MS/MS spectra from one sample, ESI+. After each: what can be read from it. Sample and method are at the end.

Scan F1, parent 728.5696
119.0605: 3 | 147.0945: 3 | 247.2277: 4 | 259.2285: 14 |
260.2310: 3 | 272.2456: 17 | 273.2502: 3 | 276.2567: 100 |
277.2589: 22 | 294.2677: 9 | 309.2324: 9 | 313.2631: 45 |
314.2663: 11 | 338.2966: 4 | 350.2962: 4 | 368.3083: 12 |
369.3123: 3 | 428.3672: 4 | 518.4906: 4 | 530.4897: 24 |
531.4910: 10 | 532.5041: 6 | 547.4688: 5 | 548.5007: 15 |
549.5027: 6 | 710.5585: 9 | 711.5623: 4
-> Ion formula probably C41H78NO9+. This scan alone may not settle the call. Some main peaks are unassigned, so the spectrum may be mixed. It comes off at 554 s.

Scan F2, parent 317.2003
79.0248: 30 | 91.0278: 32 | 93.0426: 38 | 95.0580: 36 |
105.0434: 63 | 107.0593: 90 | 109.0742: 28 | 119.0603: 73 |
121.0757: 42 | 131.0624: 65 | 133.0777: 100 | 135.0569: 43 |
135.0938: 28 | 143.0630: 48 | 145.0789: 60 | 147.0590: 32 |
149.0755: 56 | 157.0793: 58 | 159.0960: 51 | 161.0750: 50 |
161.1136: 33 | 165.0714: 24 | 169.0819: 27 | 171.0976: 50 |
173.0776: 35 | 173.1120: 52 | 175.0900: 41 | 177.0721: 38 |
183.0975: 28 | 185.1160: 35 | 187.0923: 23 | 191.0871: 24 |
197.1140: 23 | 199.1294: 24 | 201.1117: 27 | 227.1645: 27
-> By mass alone: 119.0603 C7H7N2+. It comes off at 543 s.

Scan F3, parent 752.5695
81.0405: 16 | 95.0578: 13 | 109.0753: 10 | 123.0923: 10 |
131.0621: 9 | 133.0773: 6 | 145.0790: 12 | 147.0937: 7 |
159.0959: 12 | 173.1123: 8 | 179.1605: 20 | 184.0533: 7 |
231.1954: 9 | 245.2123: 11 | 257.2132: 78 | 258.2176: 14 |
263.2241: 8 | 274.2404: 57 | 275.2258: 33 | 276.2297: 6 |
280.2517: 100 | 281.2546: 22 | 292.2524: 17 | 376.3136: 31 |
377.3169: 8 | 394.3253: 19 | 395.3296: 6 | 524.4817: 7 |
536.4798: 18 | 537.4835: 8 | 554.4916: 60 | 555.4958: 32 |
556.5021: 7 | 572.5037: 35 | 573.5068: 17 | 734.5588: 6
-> Ion formula probably C43H78NO9+. This ion alone may not settle the call. It comes off at 561 s.

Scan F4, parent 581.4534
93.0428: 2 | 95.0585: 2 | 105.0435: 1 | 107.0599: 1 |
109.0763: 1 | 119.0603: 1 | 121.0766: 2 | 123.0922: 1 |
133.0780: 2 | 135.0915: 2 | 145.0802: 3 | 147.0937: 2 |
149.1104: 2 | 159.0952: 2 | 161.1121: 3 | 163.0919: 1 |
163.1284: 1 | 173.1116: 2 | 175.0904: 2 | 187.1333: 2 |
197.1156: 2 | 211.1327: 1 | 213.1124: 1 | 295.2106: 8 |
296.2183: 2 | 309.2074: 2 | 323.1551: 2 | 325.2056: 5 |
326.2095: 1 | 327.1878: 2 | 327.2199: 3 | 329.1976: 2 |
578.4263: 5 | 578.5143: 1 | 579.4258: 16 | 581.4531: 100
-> By mass alone: 135.0915 C8H11N2+, 123.0922 C7H11N2+, 119.0603 C7H7N2+, 109.0763 C6H9N2+, 107.0599 C6H7N2+. It comes off at 563 s.

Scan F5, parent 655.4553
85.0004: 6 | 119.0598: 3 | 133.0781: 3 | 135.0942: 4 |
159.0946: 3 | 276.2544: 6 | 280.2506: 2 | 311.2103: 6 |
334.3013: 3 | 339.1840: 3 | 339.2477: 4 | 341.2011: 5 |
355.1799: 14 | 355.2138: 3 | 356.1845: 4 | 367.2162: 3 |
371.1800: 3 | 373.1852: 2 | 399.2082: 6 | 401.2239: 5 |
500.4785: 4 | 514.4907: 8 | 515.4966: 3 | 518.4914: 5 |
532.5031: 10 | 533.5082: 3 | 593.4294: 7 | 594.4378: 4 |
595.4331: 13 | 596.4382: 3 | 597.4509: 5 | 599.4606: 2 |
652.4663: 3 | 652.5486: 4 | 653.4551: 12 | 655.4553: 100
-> Precursor loses C2H4O2 to 595.4331. By mass alone: 119.0598 C7H7N2+. It comes off at 563 s.

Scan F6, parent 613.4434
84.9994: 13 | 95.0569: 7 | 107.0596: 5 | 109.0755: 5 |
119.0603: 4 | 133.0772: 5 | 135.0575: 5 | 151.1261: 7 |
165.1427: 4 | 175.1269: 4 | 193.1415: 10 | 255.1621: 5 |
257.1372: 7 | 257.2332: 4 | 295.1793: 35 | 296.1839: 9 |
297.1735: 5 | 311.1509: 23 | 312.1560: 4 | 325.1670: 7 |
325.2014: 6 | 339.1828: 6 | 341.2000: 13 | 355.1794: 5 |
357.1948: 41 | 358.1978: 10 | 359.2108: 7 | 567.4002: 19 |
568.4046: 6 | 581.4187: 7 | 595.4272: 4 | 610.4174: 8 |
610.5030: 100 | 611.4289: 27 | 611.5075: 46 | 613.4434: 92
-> Precursor loses C2H6O to 567.4002. By mass alone: 109.0755 C6H9N2+. It comes off at 529 s.

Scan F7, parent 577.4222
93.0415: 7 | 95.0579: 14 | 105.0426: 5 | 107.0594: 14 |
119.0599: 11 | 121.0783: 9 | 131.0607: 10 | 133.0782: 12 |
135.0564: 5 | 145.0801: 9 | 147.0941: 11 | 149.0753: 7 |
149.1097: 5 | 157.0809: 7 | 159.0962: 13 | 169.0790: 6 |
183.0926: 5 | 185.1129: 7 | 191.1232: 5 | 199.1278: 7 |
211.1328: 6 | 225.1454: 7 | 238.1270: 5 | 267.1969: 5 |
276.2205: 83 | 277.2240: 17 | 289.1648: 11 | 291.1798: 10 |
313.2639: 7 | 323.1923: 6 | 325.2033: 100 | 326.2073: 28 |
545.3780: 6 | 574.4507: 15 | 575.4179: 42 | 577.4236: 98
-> By mass alone: 119.0599 C7H7N2+. It comes off at 553 s.

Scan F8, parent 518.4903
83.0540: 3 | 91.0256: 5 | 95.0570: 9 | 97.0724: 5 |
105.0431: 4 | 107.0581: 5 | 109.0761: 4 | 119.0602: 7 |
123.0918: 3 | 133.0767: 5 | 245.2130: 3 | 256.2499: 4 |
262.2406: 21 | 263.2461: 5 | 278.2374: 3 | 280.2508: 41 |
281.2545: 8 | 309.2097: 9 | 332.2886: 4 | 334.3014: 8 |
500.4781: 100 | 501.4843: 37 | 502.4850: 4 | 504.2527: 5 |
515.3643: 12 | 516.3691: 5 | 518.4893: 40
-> Precursor loses H2O to 500.4781. By mass alone: 119.0602 C7H7N2+. It comes off at 541 s.

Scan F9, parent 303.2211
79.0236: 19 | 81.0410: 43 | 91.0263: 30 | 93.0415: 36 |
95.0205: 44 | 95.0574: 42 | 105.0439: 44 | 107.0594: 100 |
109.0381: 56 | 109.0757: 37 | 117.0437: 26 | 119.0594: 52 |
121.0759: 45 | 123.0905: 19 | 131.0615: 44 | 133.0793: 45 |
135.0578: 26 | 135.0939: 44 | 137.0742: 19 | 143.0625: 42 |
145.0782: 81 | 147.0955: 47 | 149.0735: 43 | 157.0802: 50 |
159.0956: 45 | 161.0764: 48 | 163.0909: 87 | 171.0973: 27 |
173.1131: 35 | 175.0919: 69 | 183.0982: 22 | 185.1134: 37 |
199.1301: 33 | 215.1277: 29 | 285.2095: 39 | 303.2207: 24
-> Precursor loses H2O to 285.2095. It comes off at 545 s.

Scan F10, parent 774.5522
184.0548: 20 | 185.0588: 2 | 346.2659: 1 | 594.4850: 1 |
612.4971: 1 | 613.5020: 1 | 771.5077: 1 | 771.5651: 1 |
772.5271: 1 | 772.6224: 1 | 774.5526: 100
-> Ion formula probably C43H77NNaO9+. This scan alone may not settle the call. It comes off at 561 s.

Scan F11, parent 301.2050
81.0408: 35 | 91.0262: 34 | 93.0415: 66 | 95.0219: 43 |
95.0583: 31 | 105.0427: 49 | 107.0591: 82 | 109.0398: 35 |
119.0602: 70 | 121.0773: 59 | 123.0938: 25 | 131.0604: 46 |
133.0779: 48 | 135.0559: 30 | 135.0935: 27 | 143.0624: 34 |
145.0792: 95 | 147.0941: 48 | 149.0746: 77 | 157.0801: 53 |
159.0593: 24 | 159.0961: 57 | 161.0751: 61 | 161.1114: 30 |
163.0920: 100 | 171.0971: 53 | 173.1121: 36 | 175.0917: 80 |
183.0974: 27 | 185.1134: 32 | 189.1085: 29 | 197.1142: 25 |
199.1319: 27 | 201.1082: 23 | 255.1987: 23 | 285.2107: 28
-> Precursor loses CH2O2 to 255.1987. It comes off at 523 s.

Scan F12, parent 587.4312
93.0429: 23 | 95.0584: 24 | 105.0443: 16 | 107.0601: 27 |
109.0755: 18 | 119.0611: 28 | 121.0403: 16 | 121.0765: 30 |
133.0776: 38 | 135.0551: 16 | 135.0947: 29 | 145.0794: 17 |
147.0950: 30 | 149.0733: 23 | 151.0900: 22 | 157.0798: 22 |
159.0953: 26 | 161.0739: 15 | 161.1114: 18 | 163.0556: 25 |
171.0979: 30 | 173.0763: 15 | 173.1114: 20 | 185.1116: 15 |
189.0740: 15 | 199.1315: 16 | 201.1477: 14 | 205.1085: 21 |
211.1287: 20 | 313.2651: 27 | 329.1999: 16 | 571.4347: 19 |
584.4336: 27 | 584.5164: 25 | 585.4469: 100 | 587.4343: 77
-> By mass alone: 109.0755 C6H9N2+, 107.0601 C6H7N2+, 105.0443 C6H5N2+. It comes off at 580 s.

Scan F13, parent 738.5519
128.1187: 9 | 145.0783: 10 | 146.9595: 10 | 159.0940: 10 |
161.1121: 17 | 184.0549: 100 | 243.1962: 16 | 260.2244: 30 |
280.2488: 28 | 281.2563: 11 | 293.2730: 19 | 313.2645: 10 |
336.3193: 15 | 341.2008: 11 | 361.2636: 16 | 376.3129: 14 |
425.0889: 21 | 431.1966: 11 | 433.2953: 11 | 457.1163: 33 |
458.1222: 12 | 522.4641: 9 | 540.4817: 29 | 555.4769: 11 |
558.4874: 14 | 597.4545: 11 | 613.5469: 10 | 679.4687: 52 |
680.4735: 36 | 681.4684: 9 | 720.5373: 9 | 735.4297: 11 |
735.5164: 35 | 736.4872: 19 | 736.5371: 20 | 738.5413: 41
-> Precursor loses C6H12O6 to 558.4874. It comes off at 551 s.

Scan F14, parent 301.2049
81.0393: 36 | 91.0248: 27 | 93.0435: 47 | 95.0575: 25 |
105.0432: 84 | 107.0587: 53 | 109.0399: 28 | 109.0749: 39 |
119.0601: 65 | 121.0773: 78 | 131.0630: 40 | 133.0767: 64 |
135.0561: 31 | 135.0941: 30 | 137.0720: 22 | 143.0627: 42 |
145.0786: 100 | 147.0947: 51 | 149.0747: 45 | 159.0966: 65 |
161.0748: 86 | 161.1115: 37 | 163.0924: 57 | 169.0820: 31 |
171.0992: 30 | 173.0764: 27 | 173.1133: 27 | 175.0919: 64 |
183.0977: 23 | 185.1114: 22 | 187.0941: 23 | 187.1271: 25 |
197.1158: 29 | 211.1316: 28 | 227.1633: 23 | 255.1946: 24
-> Unknown. It comes off at 552 s.

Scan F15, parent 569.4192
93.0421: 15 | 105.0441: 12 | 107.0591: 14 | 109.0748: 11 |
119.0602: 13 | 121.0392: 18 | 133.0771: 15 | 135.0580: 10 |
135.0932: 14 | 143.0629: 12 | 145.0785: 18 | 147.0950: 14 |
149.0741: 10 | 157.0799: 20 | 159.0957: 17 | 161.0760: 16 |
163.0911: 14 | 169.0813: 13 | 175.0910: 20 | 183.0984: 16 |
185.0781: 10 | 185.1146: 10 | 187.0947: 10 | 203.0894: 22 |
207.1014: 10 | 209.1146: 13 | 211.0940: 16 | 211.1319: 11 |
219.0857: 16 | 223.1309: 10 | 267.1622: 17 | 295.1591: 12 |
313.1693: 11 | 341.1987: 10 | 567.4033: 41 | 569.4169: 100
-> By mass alone: 119.0602 C7H7N2+, 105.0441 C6H5N2+. It comes off at 558 s.

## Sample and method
Source: Sarcophyton glaucum
Instrument: maXis
Study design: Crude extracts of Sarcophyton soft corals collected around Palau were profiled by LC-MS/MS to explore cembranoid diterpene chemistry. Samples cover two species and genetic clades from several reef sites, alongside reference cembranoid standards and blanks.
Latitude and longitude as deposited: 7.26 N, 134.52 E
Material: soft coral crude extract
Method: C18 reverse phase, ESI positive, maXis
Strain: S. glaucum clade D
Setting: Short Drop-Off, outer slope
Extract: dichloromethane-methanol (1:1)
Data set: Sarcophyton coral samples from Palau
